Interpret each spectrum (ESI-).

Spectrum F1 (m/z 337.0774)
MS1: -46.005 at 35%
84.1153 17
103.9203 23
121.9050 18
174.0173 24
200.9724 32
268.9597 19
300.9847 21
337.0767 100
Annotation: Best ion formula, uncertain: C12H17O11-. This scan alone may not settle the call. Much of the strong signal is not assigned to this ion. Elutes at 2.4 min. Energy setting: 40.

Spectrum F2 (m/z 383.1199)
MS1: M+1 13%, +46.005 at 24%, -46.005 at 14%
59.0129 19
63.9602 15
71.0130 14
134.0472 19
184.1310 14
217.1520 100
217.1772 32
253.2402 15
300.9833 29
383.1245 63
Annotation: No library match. No formula scored well. Mass differences fit C12H20O10 to 59.0129. Elutes at 2.4 min. Energy setting: 40.

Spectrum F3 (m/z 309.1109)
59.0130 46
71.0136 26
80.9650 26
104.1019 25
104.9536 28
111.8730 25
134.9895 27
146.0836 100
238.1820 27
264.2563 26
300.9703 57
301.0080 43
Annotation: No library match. No formula scored well. The spectrum may be mixed. Elutes at 2.4 min. Energy setting: 40.

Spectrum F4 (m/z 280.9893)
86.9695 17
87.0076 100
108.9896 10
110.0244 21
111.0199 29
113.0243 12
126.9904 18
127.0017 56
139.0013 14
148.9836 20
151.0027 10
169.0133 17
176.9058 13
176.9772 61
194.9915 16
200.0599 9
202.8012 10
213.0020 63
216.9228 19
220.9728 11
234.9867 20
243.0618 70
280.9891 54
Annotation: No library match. No formula scored well. The spectrum may be mixed. Elutes at 2.4 min. Energy setting: 40.

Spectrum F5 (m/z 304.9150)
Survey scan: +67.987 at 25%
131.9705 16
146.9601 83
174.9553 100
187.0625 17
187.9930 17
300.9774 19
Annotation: Reads as inorganic or metal-containing ion. Confidence 0.80. Elutes at 2.4 min. Energy setting: 40.

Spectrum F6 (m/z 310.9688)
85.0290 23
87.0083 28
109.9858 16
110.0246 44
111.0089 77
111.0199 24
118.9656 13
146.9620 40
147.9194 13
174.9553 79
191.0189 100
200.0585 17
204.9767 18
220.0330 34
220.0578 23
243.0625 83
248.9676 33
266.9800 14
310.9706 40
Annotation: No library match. No formula scored well. The spectrum may be mixed. Elutes at 2.4 min. Energy setting: 40.

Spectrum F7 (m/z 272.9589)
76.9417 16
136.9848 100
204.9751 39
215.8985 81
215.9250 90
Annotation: Reads as inorganic or metal-containing ion. Confidence 0.65. The spectrum may be mixed. Elutes at 2.4 min. Energy setting: 40.

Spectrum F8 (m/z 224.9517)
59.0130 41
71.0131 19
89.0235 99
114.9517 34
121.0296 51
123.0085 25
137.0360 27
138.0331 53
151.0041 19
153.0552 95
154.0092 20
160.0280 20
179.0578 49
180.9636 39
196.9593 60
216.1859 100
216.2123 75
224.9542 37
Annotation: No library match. No formula scored well. The spectrum may be mixed. Elutes at 2.4 min. Energy setting: 40.

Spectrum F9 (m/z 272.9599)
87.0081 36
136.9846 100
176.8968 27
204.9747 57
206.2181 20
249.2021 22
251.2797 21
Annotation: Reads as inorganic or metal-containing ion. Confidence 0.80. The spectrum may be mixed. Elutes at 2.4 min. Energy setting: 40.

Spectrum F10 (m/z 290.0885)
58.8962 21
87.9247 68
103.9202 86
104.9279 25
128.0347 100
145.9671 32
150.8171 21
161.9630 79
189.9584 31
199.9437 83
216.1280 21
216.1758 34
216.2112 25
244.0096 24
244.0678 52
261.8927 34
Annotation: Best ion formula, uncertain: C11H16NO8-. Much of the strong signal is not assigned to this ion. The spectrum may be mixed. Elutes at 2.4 min. Energy setting: 40.

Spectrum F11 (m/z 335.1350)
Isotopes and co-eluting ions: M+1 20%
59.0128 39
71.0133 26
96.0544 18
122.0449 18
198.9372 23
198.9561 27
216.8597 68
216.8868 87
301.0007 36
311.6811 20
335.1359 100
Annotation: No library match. No formula scored well. Elutes at 2.4 min. Energy setting: 40.

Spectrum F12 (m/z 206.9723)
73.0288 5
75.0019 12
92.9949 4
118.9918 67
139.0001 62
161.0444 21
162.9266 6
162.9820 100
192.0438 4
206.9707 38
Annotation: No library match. No formula scored well. Mass differences fit CO2 to 162.9820. The spectrum may be mixed. Elutes at 2.4 min. Energy setting: 40.

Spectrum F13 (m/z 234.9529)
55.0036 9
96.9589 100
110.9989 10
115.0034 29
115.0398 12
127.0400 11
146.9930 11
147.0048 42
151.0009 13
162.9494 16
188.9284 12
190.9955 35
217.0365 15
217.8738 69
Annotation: Reads as inorganic or metal-containing ion. This scan alone may not settle the call. Confidence 0.78. The spectrum may be mixed. Elutes at 2.4 min. Energy setting: 40.

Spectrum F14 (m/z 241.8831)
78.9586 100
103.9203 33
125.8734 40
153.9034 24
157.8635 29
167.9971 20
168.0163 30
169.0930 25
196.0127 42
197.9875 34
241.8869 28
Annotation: Reads as inorganic or metal-containing ion. Confidence 0.80. The spectrum may be mixed. Elutes at 2.4 min. Energy setting: 40.

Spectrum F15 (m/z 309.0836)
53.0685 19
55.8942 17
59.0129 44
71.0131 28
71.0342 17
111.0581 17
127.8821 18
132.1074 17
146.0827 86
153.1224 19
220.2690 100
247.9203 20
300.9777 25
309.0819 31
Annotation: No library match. No formula scored well. The spectrum may be mixed. Elutes at 2.4 min. Energy setting: 40.

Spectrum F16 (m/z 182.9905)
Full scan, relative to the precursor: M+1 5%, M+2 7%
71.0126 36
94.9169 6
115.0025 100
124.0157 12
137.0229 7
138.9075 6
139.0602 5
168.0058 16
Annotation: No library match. No formula scored well. Elutes at 2.4 min. Energy setting: 40.

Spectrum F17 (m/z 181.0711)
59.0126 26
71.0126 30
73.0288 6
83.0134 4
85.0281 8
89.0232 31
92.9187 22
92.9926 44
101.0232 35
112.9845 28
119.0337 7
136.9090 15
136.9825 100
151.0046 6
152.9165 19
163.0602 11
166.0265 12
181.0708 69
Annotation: Composition C6H13O6-; not identified further. The spectrum may be mixed. Elutes at 2.4 min. Energy setting: 40.

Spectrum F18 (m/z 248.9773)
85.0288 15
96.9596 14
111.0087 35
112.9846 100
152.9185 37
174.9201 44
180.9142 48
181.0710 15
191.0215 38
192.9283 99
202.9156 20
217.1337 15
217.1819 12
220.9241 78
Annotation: Reads as inorganic or metal-containing ion. Confidence 0.80. The spectrum may be mixed. Elutes at 2.4 min. Energy setting: 40.

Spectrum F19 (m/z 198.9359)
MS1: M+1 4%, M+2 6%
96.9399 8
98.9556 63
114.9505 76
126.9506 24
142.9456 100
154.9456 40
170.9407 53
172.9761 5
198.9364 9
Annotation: Reads as inorganic or metal-containing ion. Confidence 0.80. Elutes at 2.4 min. Energy setting: 40.

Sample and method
Organism or sample type: Triticum aestivum
Mass spectrometer: Thermo Q Exactive HF-X Orbitrap
Study design: Two high-quality wheat cultivars with different processing quality were compared by untargeted metabolomics of mature grains. The design compares cultivar ZM7698 with ZM22 (the control), with six replicates each, in positive and negative ionisation modes.
Preparation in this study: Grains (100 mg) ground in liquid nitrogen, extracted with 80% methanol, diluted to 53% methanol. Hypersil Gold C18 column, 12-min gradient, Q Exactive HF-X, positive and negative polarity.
Run details: extract: 80% methanol; method: negative polarity, C18; strain: Zhengmai 7698; material: grain
Title: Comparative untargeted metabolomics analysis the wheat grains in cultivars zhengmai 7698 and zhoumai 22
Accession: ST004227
